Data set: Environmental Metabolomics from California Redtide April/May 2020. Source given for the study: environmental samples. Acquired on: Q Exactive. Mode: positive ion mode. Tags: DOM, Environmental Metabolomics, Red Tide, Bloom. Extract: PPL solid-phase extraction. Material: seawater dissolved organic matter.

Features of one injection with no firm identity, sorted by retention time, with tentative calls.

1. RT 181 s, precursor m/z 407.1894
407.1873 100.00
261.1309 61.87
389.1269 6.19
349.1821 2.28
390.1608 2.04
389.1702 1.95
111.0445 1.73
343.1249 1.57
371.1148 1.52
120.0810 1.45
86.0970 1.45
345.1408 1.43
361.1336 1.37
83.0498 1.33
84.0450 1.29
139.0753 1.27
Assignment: No confident formula. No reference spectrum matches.

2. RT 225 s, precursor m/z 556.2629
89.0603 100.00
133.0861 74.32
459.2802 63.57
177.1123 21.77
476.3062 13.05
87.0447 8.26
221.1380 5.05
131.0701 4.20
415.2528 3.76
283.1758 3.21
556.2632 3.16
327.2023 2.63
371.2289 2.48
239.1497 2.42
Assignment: [M+NH4]+ of C20H42O14S; best candidate, uncertain: O=S(=O)(O)OCCOCCOCCOCCOCCOCCOCCOCCOCCOCCO. Class: Organic sulfuric acids and derivatives.
Peak assignments: 556.2632 C20H46NO14S+ precursor; 459.2802 C20H43O11+; 177.1123 C8H17O4+; 131.0701 C6H11O3+; 89.0603 C4H9O2+; 87.0447 C4H7O2+
Chance of each structure for C20H42O14S [M+NH4]+: O=S(=O)(O)OCCOCCOCCOCCOCCOCCOCCOCCOCCOCCO (0.65); something else (0.35)

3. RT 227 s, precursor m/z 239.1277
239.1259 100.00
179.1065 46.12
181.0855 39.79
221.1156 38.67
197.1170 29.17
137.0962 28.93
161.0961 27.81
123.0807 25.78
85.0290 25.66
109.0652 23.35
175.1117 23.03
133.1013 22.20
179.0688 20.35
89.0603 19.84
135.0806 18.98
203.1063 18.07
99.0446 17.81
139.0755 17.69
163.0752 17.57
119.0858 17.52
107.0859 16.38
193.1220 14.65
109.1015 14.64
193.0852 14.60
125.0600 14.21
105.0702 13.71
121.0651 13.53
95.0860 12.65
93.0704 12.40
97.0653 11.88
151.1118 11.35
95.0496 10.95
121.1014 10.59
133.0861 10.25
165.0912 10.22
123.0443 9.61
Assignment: Losses from the precursor: 2 H2O to 203.1063, C2H2O to 197.1170, C2H4O2 to 179.1065, CH2O2 + H2O to 175.1117. By mass alone: 161.0961 C11H13O+, 151.1118 C10H15O+, 125.0600 C7H9O2+, 123.0443 C7H7O2+, 121.0651 C8H9O+, 119.0858 C9H11+, 109.1015 C8H13+, 109.0652 C7H9O+, 107.0859 C8H11+, 105.0702 C8H9+, 99.0446 C5H7O2+, 97.0653 C6H9O+, 95.0860 C7H11+, 95.0496 C6H7O+, 93.0704 C7H9+, 89.0603 C4H9O2+, 85.0290 C4H5O2+. No confident formula. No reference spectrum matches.

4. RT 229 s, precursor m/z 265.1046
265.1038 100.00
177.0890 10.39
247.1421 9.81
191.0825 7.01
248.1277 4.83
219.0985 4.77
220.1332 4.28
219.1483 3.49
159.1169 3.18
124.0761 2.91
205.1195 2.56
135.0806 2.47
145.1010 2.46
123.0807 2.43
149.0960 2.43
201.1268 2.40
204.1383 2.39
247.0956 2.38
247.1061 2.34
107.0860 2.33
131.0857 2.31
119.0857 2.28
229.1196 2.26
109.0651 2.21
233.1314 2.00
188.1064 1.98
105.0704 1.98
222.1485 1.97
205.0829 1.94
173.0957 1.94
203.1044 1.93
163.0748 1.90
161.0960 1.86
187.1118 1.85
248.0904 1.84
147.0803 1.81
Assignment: Likely formula C12H18O5 ([M+Na]+, ion C12H18NaO5+).

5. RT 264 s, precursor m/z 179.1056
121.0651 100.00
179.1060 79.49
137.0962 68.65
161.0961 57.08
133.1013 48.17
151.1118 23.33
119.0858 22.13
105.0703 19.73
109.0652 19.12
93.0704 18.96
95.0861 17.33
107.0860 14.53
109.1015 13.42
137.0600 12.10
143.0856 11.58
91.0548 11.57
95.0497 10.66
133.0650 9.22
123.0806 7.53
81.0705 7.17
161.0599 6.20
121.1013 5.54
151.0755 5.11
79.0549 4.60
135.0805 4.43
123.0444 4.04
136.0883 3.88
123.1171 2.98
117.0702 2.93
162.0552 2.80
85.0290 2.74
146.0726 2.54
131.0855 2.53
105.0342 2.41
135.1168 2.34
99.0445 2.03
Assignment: Losses from the precursor: H2O to 161.0961, CO to 151.1118, C3H6 to 137.0600, C2H4O2 to 119.0858. By mass alone: 161.0961 C11H13O+, 151.1118 C10H15O+, 121.0651 C8H9O+, 119.0858 C9H11+, 109.1015 C8H13+, 109.0652 C7H9O+, 107.0860 C8H11+, 105.0703 C8H9+, 95.0861 C7H11+, 95.0497 C6H7O+, 93.0704 C7H9+, 91.0548 C7H7+, 81.0705 C6H9+. No confident formula. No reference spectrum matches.

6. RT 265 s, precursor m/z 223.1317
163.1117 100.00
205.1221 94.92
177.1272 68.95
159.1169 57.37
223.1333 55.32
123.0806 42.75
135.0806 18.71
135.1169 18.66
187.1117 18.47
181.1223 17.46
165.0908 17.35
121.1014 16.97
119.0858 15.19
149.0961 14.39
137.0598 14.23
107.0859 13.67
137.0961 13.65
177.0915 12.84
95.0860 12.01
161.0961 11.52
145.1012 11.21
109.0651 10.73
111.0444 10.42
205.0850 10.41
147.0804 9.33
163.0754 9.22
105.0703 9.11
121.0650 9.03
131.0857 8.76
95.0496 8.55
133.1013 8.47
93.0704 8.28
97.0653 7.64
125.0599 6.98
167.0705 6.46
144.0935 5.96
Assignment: Losses from the precursor: H2O to 205.1221, CH2O2 to 177.1272, C2H4O2 to 163.1117, CH2O2 + H2O to 159.1169. By mass alone: 163.1117 C11H15O+, 161.0961 C11H13O+, 159.1169 C12H15+, 147.0804 C10H11O+, 145.1012 C11H13+, 135.1169 C10H15+, 131.0857 C10H11+, 125.0599 C7H9O2+, 121.0650 C8H9O+, 119.0858 C9H11+, 111.0444 C6H7O2+, 109.0651 C7H9O+, 107.0859 C8H11+, 105.0703 C8H9+, 97.0653 C6H9O+, 95.0860 C7H11+, 95.0496 C6H7O+, 93.0704 C7H9+. No confident formula. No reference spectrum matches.

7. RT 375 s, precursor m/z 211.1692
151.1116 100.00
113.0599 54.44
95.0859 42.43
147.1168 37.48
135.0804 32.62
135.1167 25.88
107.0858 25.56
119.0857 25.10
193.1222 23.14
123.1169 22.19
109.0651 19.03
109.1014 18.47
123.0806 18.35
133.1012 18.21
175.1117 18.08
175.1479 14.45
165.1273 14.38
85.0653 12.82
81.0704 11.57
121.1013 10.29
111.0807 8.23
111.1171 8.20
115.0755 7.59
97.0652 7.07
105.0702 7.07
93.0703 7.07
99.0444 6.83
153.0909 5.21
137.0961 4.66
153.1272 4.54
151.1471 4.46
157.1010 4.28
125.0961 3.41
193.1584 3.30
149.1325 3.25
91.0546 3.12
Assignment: Likely formula C13H22O2 ([M+H]+, ion C13H23O2+).
Peak assignments: 175.1479 C13H19+; 165.1273 C11H17O+; 153.1272 C10H17O+; 153.0909 C9H13O2+; 151.1116 C10H15O+; 147.1168 C11H15+; 135.1167 C10H15+; 123.1169 C9H15+; 115.0755 C6H11O2+; 113.0599 C6H9O2+; 111.1171 C8H15+; 111.0807 C7H11O+; 109.1014 C8H13+; 109.0651 C7H9O+; 107.0858 C8H11+; 105.0702 C8H9+; 99.0444 C5H7O2+; 97.0652 C6H9O+; 95.0859 C7H11+; 93.0703 C7H9+; 85.0653 C5H9O+; 81.0704 C6H9+

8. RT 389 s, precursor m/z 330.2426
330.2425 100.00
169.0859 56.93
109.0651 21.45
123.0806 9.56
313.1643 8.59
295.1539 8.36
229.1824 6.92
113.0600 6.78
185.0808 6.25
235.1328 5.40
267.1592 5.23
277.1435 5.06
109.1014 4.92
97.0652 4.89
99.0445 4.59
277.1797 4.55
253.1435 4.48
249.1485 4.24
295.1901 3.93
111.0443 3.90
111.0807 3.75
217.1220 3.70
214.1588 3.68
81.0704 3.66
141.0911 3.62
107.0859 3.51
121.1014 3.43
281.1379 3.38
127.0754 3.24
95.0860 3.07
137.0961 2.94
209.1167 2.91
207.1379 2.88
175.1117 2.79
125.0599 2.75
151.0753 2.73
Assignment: Ion formula C21H32NO2+; adduct and structure open.

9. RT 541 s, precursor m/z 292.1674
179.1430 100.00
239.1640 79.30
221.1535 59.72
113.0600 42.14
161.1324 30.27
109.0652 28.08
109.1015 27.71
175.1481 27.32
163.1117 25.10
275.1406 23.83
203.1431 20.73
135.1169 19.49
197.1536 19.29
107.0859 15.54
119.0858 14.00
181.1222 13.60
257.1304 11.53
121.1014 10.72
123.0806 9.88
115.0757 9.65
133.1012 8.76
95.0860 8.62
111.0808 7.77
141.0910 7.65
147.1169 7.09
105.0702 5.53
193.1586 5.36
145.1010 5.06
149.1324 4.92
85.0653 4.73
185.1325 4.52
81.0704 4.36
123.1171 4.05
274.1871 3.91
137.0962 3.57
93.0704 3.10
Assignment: Losses from the precursor: NH3 to 275.1406, H2O + NH3 to 257.1304. By mass alone: 163.1117 C11H15O+, 161.1324 C12H17+, 147.1169 C11H15+, 141.0910 C8H13O2+, 135.1169 C10H15+, 119.0858 C9H11+, 115.0757 C6H11O2+, 113.0600 C6H9O2+, 111.0808 C7H11O+, 109.1015 C8H13+, 109.0652 C7H9O+, 107.0859 C8H11+, 105.0702 C8H9+, 95.0860 C7H11+. No confident formula. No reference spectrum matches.

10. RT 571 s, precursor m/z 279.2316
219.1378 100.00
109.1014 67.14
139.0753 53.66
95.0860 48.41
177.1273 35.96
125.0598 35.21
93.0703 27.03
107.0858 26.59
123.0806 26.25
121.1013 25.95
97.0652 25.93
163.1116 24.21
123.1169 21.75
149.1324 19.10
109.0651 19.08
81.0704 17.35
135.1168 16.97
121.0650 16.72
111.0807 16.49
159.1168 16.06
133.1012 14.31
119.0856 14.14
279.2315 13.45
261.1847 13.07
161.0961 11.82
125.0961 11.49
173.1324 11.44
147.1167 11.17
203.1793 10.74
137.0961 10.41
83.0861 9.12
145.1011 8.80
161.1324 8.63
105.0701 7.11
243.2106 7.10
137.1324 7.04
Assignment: Ion formula C18H31O2+; adduct and structure open.
Peak assignments: 279.2315 C18H31O2+ precursor; 243.2106 C18H27+; 203.1793 C15H23+; 177.1273 C12H17O+; 163.1116 C11H15O+; 161.1324 C12H17+; 149.1324 C11H17+; 147.1167 C11H15+; 145.1011 C11H13+; 139.0753 C8H11O2+; 137.1324 C10H17+; 135.1168 C10H15+; 125.0961 C8H13O+; 125.0598 C7H9O2+; 123.1169 C9H15+; 121.0650 C8H9O+; 119.0856 C9H11+; 111.0807 C7H11O+; 109.1014 C8H13+; 109.0651 C7H9O+; 107.0858 C8H11+; 105.0701 C8H9+; 97.0652 C6H9O+; 95.0860 C7H11+; 93.0703 C7H9+; 83.0861 C6H11+; 81.0704 C6H9+

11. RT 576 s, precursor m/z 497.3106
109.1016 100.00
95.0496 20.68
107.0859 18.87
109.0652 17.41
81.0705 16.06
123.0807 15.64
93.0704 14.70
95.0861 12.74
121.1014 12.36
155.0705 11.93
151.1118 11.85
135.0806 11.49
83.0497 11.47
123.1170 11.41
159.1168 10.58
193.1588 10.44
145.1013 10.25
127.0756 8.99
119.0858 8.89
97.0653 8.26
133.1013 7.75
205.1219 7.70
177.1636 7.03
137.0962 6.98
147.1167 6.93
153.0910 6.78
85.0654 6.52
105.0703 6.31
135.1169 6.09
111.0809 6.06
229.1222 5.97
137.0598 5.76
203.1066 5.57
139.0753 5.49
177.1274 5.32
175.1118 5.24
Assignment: Likely formula C27H44O8 ([M+H]+, ion C27H45O8+).
Peak assignments: 229.1222 C15H17O2+; 205.1219 C13H17O2+; 203.1066 C13H15O2+; 193.1588 C13H21O+; 177.1636 C13H21+; 177.1274 C12H17O+; 175.1118 C12H15O+; 159.1168 C12H15+; 155.0705 C8H11O3+; 153.0910 C9H13O2+; 151.1118 C10H15O+; 147.1167 C11H15+; 145.1013 C11H13+; 139.0753 C8H11O2+; 137.0598 C8H9O2+; 135.1169 C10H15+; 127.0756 C7H11O2+; 123.1170 C9H15+; 119.0858 C9H11+; 111.0809 C7H11O+; 109.1016 C8H13+; 109.0652 C7H9O+; 107.0859 C8H11+; 105.0703 C8H9+; 97.0653 C6H9O+; 95.0861 C7H11+; 95.0496 C6H7O+; 93.0704 C7H9+; 85.0654 C5H9O+; 83.0497 C5H7O+; 81.0705 C6H9+

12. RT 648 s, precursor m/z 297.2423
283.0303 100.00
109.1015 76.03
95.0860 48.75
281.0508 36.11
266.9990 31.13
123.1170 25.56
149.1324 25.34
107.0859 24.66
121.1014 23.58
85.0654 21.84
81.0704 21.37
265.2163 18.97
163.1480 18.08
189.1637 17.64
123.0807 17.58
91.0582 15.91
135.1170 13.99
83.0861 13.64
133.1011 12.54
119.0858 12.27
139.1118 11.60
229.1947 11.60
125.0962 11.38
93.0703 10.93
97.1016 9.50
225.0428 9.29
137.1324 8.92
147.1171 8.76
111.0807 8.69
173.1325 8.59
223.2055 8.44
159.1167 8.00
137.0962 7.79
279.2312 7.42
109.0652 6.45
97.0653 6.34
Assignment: Ion formula C18H33O3+; adduct and structure open. This scan alone may not settle the call.
Peak assignments: 265.2163 C17H29O2+; 223.2055 C15H27O+; 163.1480 C12H19+; 159.1167 C12H15+; 149.1324 C11H17+; 147.1171 C11H15+; 139.1118 C9H15O+; 137.1324 C10H17+; 135.1170 C10H15+; 125.0962 C8H13O+; 123.1170 C9H15+; 119.0858 C9H11+; 111.0807 C7H11O+; 109.1015 C8H13+; 109.0652 C7H9O+; 107.0859 C8H11+; 97.1016 C7H13+; 97.0653 C6H9O+; 95.0860 C7H11+; 93.0703 C7H9+; 85.0654 C5H9O+; 83.0861 C6H11+; 81.0704 C6H9+

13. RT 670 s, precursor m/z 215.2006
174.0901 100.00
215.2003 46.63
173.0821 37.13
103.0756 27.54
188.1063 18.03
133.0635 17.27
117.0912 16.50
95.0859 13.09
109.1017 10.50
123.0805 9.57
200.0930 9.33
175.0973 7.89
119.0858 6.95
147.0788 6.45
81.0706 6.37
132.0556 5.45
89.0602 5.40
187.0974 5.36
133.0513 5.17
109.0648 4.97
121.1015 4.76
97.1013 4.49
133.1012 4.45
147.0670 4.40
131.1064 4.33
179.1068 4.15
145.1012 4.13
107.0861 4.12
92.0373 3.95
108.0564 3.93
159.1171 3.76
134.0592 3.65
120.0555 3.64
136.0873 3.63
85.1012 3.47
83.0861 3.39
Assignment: Likely formula C13H26O2 ([M+H]+, ion C13H27O2+). Much of the strong signal is not assigned to this ion.

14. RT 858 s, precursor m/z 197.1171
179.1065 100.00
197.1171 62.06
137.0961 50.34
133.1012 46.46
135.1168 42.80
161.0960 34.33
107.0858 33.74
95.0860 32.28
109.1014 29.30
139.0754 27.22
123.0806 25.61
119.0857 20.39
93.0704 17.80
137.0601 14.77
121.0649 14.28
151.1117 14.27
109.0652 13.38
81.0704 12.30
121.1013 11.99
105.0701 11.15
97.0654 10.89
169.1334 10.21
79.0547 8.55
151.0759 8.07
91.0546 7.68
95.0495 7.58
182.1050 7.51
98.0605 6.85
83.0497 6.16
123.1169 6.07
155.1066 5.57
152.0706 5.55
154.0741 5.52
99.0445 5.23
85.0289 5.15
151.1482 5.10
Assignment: [M+H]+ of C11H16O3; best candidate, uncertain: Loliolide, CC1(C)CC(O)CC2(C)OC(=O)C=C12.
Peak assignments: 197.1171 C11H17O3+ precursor; 179.1065 C11H15O2+; 161.0960 C11H13O+; 155.1066 C9H15O2+; 151.1117 C10H15O+; 151.0759 C9H11O2+; 139.0754 C8H11O2+; 137.0601 C8H9O2+; 135.1168 C10H15+; 123.1169 C9H15+; 121.0649 C8H9O+; 119.0857 C9H11+; 109.1014 C8H13+; 109.0652 C7H9O+; 107.0858 C8H11+; 105.0701 C8H9+; 99.0445 C5H7O2+; 97.0654 C6H9O+; 95.0860 C7H11+; 95.0495 C6H7O+; 93.0704 C7H9+; 91.0546 C7H7+; 85.0289 C4H5O2+; 83.0497 C5H7O+; 81.0704 C6H9+; 79.0547 C6H7+
Chance of each structure for C11H16O3 [M+H]+: Loliolide, CC1(C)CC(O)CC2(C)OC(=O)C=C12 (0.52); something else (0.48)

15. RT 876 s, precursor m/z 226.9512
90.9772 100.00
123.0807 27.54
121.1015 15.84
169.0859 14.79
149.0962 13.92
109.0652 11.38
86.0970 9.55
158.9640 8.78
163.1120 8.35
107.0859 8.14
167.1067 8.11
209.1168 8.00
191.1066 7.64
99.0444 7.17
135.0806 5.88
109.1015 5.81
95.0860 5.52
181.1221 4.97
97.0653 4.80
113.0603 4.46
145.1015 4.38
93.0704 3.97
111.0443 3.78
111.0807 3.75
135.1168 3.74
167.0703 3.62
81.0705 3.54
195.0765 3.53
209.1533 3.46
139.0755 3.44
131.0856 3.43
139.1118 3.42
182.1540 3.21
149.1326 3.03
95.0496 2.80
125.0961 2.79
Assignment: No confident formula. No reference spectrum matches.
